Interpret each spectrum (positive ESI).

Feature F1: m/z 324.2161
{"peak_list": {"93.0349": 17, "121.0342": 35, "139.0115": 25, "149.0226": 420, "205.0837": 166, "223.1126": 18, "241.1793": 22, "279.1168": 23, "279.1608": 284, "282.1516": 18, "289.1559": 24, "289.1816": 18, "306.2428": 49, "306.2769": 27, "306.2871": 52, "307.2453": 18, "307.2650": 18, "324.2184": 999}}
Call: Ion formula probably C18H30NO4+. This scan alone may not settle the call. RT = 1.4 min

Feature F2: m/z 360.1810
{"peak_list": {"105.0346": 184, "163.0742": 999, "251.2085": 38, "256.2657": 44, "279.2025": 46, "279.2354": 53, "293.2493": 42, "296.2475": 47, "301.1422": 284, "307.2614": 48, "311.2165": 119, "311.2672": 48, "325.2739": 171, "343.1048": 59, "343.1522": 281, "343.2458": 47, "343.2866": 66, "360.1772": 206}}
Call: Ion formula probably C20H26NO5+. RT = 1.4 min

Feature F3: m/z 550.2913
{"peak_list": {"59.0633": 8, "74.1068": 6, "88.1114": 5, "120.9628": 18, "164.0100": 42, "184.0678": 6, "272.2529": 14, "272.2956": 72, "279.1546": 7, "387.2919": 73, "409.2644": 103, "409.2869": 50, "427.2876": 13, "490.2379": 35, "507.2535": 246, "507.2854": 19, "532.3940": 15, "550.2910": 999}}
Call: The ion is C27H46NNaO7P+. Class: Glycerophospholipids. Confidence 0.98. RT = 1.5 min.
Assigned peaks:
272.2956 C17H38NO+
409.2869 C24H42O3P+
507.2854 C26H45NaO6P+ (loss of HNCO)
550.2910 C27H46NNaO7P+ (precursor)

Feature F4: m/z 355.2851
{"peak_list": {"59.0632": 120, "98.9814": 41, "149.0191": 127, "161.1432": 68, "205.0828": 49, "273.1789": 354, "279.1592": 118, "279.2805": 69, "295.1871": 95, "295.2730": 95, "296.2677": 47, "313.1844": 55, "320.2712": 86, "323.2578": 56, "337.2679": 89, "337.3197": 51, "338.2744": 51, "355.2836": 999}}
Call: Ion formula probably C21H39O4+. RT = 1.5 min

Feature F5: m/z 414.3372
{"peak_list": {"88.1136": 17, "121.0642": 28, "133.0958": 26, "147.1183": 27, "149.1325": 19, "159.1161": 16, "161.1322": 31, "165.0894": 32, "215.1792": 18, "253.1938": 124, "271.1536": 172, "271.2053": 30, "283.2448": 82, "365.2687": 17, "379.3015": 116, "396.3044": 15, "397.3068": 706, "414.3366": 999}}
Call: Ion formula probably C27H44NO2+. This ion alone may not settle the call. RT = 1.5 min

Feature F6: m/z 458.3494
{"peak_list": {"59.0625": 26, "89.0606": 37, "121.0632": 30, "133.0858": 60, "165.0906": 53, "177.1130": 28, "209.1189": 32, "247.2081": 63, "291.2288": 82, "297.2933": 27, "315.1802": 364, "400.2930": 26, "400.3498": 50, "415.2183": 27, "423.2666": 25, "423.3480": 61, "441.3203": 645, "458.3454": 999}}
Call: Ranked ion formulas (unconfirmed): C25H48NO6+, score 0.79. If right, neutral C25H44O6, [M+NH4]+. If C25H48NO6+: peaks explained: 441.3203 C25H45O6+, 315.1802 C16H27O6+, 165.0906 C10H13O2+. RT = 1.5 min

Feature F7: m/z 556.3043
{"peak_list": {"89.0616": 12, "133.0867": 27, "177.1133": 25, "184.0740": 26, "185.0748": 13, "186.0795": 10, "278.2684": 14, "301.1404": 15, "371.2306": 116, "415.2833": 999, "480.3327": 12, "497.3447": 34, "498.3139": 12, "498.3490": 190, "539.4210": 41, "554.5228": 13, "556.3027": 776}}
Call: Ion formula probably C28H47NO8P+. Class: Glycerophospholipids. Confidence 0.75. RT = 1.5 min.
Assigned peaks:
415.2833 C26H39O4+
556.3027 C28H47NO8P+ (precursor)

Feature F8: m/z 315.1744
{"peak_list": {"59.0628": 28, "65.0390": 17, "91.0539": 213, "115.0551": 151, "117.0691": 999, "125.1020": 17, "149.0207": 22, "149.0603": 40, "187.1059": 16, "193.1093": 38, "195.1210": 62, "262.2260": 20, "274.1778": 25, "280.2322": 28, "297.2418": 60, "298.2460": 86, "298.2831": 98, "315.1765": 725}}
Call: Ranked ion formulas (unconfirmed): C23H23O+, score 0.70; C15H27N2O3S+, score 0.17. If C23H23O+: fragment formulas: 117.0691 C9H9+, 115.0551 C9H7+, 91.0539 C7H7+. RT = 1.5 min

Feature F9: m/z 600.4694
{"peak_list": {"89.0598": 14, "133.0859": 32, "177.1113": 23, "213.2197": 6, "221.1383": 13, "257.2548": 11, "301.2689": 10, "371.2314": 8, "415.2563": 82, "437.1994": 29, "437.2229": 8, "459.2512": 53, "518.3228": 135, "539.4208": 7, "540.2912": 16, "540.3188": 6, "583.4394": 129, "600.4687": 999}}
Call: The ion is C30H66NO10+. This scan alone may not settle the call. RT = 1.5 min

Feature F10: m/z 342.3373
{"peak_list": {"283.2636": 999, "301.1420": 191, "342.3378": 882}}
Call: Tentatively hexadecanoylcholine, CCCCCCCCCCCCCCCC(=O)OCC[N+](C)(C)C or a related isomer (C21H44NO2, [M]+). Class: Organonitrogen compounds. Confidence 0.53. RT = 1.7 min.
Assigned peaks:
283.2636 C18H35O2+ (loss of C3H9N)
342.3378 C21H44NO2+ (precursor)
Structure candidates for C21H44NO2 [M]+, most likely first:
53% hexadecanoylcholine, CCCCCCCCCCCCCCCC(=O)OCC[N+](C)(C)C
47% not listed

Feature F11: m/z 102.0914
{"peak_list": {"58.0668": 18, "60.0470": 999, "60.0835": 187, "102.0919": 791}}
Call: Ion formula probably C5H12NO+. RT = 1.7 min

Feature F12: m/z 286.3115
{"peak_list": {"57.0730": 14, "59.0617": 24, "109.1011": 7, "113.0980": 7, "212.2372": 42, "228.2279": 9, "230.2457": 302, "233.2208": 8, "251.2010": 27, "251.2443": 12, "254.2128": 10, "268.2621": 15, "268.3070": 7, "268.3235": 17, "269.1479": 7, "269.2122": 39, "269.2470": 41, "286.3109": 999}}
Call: Ion formula probably C18H40NO+. This scan alone may not settle the call. RT = 1.7 min

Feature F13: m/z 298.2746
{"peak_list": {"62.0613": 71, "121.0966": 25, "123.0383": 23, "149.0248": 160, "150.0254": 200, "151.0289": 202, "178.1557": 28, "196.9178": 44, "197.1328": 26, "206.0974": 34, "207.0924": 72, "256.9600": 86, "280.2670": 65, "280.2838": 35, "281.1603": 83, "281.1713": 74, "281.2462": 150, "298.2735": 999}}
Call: The ion is C18H36NO2+. RT = 1.7 min

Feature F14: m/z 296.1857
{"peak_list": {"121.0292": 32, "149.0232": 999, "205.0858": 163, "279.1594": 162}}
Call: [M+NH4]+ of C16H22O4; probably Dibutyl phthalate, CCCCOC(=O)c1ccccc1C(=O)OCCCC or a near isomer. Class: Benzene and substituted derivatives. Confidence 0.90. RT = 1.8 min.
Assigned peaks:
149.0232 C8H5O3+
279.1594 C16H23O4+ (loss of NH3)
Structure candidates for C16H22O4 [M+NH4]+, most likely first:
45% Dibutyl phthalate, CCCCOC(=O)c1ccccc1C(=O)OCCCC
3% Diisobutyl phthalate, CC(C)COC(=O)c1ccccc1C(=O)OCC(C)C
52% not listed

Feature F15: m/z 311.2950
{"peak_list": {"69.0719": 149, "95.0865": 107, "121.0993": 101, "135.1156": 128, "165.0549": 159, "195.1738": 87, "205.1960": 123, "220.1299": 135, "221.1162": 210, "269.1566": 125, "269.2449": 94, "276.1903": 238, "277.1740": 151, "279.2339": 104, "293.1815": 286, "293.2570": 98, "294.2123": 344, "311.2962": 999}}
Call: Ion formula probably C20H39O2+. RT = 1.8 min

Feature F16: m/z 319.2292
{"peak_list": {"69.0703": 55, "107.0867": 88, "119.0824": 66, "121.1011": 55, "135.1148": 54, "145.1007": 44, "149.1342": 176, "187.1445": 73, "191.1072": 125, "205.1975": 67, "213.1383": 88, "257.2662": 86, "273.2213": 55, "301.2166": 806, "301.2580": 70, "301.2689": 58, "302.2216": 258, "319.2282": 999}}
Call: The ion is C20H31O3+. This scan alone may not settle the call. Confidence 0.94. RT = 1.8 min.
Assigned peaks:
69.0703 C5H9+
121.1011 C9H13+
145.1007 C11H13+
191.1072 C12H15O2+
273.2213 C19H29O+ (loss of CH2O2)
301.2166 C20H29O2+ (loss of H2O)
319.2282 C20H31O3+ (precursor)

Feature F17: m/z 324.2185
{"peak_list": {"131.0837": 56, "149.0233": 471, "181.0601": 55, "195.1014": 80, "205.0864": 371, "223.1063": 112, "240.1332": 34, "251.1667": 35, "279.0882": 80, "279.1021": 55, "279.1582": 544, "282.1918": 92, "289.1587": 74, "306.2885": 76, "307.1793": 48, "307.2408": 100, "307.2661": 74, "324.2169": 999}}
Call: Ion formula probably C18H30NO4+. This scan alone may not settle the call. RT = 1.8 min

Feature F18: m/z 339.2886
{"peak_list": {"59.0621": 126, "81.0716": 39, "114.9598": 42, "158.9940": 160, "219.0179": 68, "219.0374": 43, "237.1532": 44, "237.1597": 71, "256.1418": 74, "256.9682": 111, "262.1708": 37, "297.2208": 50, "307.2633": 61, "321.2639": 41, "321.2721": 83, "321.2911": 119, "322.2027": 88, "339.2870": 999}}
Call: Precursor loses CH4O to 307.2633. RT = 1.8 min

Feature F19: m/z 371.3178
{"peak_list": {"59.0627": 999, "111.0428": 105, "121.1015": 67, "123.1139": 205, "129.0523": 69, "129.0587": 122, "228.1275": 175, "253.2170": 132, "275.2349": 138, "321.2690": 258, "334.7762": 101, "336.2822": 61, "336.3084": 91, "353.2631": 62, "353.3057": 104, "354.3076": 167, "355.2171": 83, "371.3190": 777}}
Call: Precursor loses H2O to 353.3057. Small ions: 121.1015 C9H13+. RT = 1.8 min

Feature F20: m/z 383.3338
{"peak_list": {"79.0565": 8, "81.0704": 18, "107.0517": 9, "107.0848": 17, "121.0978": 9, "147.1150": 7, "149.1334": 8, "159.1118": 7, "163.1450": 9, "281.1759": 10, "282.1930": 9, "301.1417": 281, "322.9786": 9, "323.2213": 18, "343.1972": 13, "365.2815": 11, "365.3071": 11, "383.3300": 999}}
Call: Small ions: 107.0848 C8H11+, 81.0704 C6H9+. RT = 1.8 min

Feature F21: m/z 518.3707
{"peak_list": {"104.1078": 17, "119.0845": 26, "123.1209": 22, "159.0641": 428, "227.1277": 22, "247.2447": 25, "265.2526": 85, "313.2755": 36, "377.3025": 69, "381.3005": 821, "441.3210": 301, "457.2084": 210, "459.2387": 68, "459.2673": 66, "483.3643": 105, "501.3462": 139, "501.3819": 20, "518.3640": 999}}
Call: Unknown. RT = 1.8 min

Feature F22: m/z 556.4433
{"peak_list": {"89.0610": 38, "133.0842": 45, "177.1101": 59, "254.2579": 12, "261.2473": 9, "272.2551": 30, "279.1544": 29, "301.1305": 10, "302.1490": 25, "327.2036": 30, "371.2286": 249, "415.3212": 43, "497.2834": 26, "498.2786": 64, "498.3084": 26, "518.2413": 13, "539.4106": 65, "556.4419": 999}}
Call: Ion formula probably C28H62NO9+. This scan alone may not settle the call. RT = 1.8 min

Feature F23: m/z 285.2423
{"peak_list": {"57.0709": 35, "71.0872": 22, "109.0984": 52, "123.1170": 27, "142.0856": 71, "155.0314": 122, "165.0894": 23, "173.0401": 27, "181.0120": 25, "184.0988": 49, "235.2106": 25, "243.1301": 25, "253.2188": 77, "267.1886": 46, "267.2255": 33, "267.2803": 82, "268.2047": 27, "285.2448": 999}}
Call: Small ions: 123.1170 C9H15+. RT = 1.8 min

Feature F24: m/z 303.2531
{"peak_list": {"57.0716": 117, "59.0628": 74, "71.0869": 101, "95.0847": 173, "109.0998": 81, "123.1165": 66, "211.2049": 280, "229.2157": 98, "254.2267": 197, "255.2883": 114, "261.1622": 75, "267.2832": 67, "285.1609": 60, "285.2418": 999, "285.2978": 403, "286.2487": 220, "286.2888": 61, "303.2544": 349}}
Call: A weak lead: MG 14:0, C17H34O4, [M+H]+. Confidence 0.61. RT = 1.8 min.
Assigned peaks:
95.0847 C7H11+
123.1165 C9H15+
211.2049 C14H27O+ (loss of C3H8O3)
229.2157 C14H29O2+ (loss of C3H6O2)
285.2418 C17H33O3+ (loss of H2O)
303.2544 C17H35O4+ (precursor)

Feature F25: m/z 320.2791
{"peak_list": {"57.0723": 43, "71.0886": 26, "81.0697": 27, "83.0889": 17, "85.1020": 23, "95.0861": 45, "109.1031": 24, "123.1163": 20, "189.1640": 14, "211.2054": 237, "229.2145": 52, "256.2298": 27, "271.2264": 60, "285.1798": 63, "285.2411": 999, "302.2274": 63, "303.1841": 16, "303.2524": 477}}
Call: Probably MG 14:0, C17H34O4, as [M+NH4]+. Confidence 0.76. RT = 1.8 min.
Assigned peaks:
95.0861 C7H11+
211.2054 C14H27O+
271.2264 C16H31O3+ (loss of CH7NO)
285.2411 C17H33O3+ (loss of H2O + NH3)
303.2524 C17H35O4+ (loss of NH3)

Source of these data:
Organism or sample type: Mus musculus
Study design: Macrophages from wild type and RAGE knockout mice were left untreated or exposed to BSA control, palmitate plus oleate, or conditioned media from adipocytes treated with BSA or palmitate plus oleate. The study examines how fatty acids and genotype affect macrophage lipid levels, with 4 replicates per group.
Treatment: adipocyte conditioned medium, palmitate + oleate
Method: QTOF positive mode
Material: macrophages
Genotype: wild type
Study: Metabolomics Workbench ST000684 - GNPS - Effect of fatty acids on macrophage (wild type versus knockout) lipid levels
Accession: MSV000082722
